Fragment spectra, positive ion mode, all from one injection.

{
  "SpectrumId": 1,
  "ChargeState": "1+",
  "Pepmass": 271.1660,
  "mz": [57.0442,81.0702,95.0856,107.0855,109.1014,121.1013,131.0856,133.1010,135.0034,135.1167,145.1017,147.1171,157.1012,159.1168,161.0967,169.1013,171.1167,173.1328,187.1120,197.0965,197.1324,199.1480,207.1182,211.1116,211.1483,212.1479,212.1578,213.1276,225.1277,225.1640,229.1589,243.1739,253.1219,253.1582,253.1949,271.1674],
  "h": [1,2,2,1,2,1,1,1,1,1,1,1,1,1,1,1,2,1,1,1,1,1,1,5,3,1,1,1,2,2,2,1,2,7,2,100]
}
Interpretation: Ion formula C16H24NaO2+; adduct and structure open. This ion alone may not settle the call. Observed at 1055 s.

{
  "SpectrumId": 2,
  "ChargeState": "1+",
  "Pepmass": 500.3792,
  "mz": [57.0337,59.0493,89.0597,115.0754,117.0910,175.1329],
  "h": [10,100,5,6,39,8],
  "label": ["C3H5O+","C3H7O+","C4H9O2+ (piece *COC(C)CO)","C6H11O2+","C6H13O2+","C9H19O3+"]
}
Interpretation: [M+NH4]+ of C24H50O9, probably PPG (8), CC(O)COC(C)COC(C)COC(C)COC(C)COC(C)COC(C)COC(C)CO. Likely class: Organooxygen compounds. Confidence 0.72. Observed at 1055 s.
Candidates for C24H50O9 [M+NH4]+, with the chance of each: 72% PPG (8), CC(O)COC(C)COC(C)COC(C)COC(C)COC(C)COC(C)COC(C)CO | 6% CC(O)COC(C)COC(C)COC(C)COCC(C)OCC(C)OCC(C)OCC(C)O | 22% none of these

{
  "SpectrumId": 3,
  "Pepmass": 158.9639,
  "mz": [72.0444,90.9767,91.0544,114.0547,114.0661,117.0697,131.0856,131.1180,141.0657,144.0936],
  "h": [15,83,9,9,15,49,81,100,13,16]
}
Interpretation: Likely inorganic or metal-containing ion. A better scan would help confirm this. Confidence 0.78. Observed at 1056 s.

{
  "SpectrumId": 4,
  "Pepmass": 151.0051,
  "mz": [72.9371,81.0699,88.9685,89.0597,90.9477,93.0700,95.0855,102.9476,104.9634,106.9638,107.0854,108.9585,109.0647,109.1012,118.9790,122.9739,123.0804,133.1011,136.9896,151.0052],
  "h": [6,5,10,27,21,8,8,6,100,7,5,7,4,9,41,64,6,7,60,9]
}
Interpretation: Likely inorganic or metal-containing ion. Confidence 0.80. Observed at 1057 s.

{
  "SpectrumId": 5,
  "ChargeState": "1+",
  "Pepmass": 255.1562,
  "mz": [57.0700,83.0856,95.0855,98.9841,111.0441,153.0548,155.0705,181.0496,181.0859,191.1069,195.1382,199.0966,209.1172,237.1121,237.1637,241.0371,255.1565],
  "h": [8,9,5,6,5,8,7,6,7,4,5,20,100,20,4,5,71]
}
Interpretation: Low-mass fragments fit 83.0856 C6H11+, 57.0700 C4H9+. Observed at 1057 s.

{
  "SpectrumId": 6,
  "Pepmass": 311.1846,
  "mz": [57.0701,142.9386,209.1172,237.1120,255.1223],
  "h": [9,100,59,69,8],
  "label": ["C4H9+","","C12H17O3+","C13H17O4+","C13H19O5+"]
}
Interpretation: Likely formula C17H26O5 ([M+H]+, ion C17H27O5+). A better scan would help confirm this. Confidence 0.79. Observed at 1057 s.

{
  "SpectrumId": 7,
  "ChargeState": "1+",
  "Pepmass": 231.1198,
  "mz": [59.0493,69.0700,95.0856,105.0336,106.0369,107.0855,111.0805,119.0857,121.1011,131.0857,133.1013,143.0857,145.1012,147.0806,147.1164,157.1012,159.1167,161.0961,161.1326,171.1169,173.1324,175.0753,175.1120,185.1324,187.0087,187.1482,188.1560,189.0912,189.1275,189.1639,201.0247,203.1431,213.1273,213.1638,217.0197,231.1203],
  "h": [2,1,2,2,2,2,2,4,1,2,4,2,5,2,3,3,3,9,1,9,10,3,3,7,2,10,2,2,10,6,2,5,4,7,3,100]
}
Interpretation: Low-mass fragments fit 173.1324 C13H17+, 171.1169 C13H15+, 159.1167 C12H15+, 157.1012 C12H13+, 147.1164 C11H15+, 145.1012 C11H13+, 143.0857 C11H11+, 133.1013 C10H13+, 131.0857 C10H11+, 121.1011 C9H13+, 119.0857 C9H11+, 107.0855 C8H11+, 95.0856 C7H11+, 69.0700 C5H9+, 59.0493 C3H7O+. Observed at 1057 s.

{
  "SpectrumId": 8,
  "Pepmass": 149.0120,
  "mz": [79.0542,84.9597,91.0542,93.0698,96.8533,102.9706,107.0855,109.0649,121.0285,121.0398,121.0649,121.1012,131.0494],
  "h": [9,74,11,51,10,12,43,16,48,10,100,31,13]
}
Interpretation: Losses from the precursor: C2H6O to 102.9706. Observed at 1058 s.

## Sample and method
Instrument: Q Exactive HF
Study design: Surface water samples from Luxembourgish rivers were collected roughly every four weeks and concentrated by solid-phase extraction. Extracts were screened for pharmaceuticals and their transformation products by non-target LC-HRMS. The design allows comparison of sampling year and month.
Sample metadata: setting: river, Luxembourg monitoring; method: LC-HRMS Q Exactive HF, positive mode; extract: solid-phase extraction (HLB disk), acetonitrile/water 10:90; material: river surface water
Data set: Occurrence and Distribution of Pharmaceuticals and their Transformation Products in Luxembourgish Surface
